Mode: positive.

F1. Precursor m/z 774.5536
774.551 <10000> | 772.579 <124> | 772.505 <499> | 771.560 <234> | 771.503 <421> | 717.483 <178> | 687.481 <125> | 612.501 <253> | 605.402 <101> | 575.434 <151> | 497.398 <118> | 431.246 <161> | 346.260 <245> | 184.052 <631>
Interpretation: Best ion formula, uncertain: C43H77NNaO9+. A better scan would help confirm this. Retention 9.4 min.

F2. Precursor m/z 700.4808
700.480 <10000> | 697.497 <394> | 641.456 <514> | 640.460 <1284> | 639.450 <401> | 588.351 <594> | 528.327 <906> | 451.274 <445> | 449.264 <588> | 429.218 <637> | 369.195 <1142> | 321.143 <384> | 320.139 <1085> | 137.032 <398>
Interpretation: Best ion formula, uncertain: C41H66NO8+. A better scan would help confirm this. Retention 9.5 min.

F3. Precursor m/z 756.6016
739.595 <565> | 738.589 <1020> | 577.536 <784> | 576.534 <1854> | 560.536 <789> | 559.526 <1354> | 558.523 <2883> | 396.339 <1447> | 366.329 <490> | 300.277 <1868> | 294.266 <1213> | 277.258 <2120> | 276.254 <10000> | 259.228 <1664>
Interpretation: Best ion formula, uncertain: C43H82NO9+. A better scan would help confirm this. Retention 9.9 min.

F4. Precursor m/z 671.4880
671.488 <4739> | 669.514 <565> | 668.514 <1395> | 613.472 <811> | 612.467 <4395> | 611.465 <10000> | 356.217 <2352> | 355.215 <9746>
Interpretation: [M+Na]+ of C39H68O7; a weak lead is Uvaricin, CCCCCCCCCCC(OC(C)=O)C1CCC(C2CCC(C(O)CCCCCCCCCCCCC3=CC(C)OC3=O)O2)O1 or something close to it. Retention 10.0 min.

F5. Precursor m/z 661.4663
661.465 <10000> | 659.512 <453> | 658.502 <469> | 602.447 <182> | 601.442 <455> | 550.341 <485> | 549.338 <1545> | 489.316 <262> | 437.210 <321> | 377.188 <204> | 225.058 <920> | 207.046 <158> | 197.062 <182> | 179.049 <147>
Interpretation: Best ion formula, uncertain: C37H66NaO8+. Retention 10.2 min.

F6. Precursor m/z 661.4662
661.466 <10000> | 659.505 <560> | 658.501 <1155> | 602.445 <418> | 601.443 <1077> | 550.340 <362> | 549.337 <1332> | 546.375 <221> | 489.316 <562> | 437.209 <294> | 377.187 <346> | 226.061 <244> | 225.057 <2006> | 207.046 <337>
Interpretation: Best ion formula, uncertain: C37H66NaO8+. A better scan would help confirm this. Retention 10.2 min.

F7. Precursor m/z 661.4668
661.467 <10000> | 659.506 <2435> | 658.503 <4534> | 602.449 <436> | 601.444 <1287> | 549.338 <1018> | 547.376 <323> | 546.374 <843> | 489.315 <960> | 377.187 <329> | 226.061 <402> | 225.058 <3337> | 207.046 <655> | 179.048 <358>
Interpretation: Best ion formula, uncertain: C37H66NaO8+. A better scan would help confirm this. Retention 10.2 min.

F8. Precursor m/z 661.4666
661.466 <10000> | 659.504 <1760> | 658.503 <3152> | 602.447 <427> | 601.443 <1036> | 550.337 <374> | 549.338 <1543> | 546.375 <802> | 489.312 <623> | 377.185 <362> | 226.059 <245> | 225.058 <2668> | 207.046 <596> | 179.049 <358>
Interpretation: Best ion formula, uncertain: C37H66NaO8+. Retention 10.3 min.

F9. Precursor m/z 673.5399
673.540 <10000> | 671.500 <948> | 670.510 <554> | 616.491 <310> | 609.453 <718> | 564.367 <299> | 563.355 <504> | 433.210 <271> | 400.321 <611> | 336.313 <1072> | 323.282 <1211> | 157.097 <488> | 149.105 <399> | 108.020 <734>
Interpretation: Best ion formula, uncertain: C42H73O6+. A better scan would help confirm this. Retention 10.5 min.

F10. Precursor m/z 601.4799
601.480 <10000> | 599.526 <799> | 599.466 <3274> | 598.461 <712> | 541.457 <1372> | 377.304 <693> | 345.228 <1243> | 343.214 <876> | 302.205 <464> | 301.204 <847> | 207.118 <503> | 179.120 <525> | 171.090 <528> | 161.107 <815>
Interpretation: Mass differences fit C2H4O2 to 541.457. Low-mass fragments fit 161.107 C10H13N2+. No confident formula. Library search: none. Retention 10.6 min.

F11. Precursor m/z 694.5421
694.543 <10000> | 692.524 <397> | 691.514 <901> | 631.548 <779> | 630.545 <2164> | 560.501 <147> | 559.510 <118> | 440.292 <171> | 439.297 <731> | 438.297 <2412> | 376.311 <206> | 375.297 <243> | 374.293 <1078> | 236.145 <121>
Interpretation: Likely inorganic or metal-containing ion. A better scan would help confirm this. Retention 10.6 min.

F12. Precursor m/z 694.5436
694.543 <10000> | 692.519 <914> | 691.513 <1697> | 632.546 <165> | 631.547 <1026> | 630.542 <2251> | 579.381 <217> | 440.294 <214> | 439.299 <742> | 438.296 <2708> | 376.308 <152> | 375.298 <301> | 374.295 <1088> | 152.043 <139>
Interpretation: Likely inorganic or metal-containing ion. A better scan would help confirm this. Retention 10.7 min.

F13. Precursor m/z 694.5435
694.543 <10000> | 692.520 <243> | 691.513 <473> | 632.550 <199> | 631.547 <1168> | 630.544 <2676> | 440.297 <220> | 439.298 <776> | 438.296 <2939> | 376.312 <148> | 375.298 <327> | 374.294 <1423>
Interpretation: Likely inorganic or metal-containing ion. A better scan would help confirm this. Retention 10.7 min.

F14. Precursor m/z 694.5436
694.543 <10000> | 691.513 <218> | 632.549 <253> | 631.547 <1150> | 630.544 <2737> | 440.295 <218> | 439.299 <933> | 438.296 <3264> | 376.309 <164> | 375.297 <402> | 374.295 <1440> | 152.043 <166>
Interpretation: Likely inorganic or metal-containing ion. A better scan would help confirm this. Retention 10.7 min.

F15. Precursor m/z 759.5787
759.578 <10000> C46H79O8+ precursor | 757.677 <120> | 757.575 <223> | 756.565 <131> | 756.527 <96> | 689.511 <86> | 649.457 <132> | 648.456 <471> | 647.451 <1447> C38H63O8+ | 628.578 <124> | 536.342 <90> | 535.321 <283> | 350.188 <87> | 223.075 <70> C15H11O2+
Interpretation: Best ion formula, uncertain: C46H79O8+. Retention 11.9 min.

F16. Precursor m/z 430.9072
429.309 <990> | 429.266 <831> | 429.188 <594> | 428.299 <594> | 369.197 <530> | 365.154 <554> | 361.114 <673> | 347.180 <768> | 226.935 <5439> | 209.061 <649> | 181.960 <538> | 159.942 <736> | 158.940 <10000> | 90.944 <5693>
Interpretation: Likely inorganic or metal-containing ion. Retention 12.0 min.

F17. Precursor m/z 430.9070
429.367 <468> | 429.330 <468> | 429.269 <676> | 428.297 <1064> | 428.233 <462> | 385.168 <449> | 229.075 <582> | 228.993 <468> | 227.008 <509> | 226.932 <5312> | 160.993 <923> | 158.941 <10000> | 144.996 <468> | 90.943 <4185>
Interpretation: Likely inorganic or metal-containing ion. Retention 12.1 min.

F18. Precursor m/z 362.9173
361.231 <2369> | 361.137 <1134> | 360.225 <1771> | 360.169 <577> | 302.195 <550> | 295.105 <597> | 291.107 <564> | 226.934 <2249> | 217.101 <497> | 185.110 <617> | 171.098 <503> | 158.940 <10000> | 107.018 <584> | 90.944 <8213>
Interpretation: Likely inorganic or metal-containing ion. Retention 12.1 min.

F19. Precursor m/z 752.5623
689.499 <991> | 687.481 <1460> | 612.542 <564> | 611.540 <1001> C41H71O3+ | 393.287 <696> | 392.285 <2434> | 362.267 <2322> | 361.264 <10000> | 308.292 <557> | 307.288 <1320> | 294.303 <984> | 269.212 <517> | 203.160 <914> | 129.027 <506>
Interpretation: Composition C43H79NO7P+; not identified further. Class: Glycerophospholipids. A better scan would help confirm this. Retention 12.2 min.

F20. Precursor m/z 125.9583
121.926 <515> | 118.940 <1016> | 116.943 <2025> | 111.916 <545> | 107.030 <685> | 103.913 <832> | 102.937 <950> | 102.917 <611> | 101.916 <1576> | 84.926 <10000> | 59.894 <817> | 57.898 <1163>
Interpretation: Likely inorganic or metal-containing ion. Retention 12.3 min.

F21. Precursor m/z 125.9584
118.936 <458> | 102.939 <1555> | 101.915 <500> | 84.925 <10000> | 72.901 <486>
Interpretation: Likely inorganic or metal-containing ion. Retention 12.4 min.

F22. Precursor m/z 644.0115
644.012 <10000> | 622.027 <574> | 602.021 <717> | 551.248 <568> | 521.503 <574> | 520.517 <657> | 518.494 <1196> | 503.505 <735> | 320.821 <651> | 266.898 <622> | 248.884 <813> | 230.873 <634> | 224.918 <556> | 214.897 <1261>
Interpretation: Likely inorganic or metal-containing ion. Retention 12.4 min.

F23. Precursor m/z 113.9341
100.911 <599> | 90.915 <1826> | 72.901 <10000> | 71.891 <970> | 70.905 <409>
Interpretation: Likely inorganic or metal-containing ion. Retention 12.5 min.

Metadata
Sample origin: Sarcophyton glaucum
Instrument: maXis
Study design: Crude extracts of Sarcophyton soft corals collected around Palau were profiled by LC-MS/MS to explore cembranoid diterpene chemistry. Samples cover two species and genetic clades from several reef sites, alongside reference cembranoid standards and blanks.
This injection: method: C18 reverse phase, ESI positive, maXis; material: soft coral crude extract; latitude and longitude as deposited: 7.27 N, 134.53 E; setting: Short Drop-Off; strain: S. glaucum clade F; extract: dichloromethane-methanol (1:1)
Data set: Sarcophyton coral samples from Palau
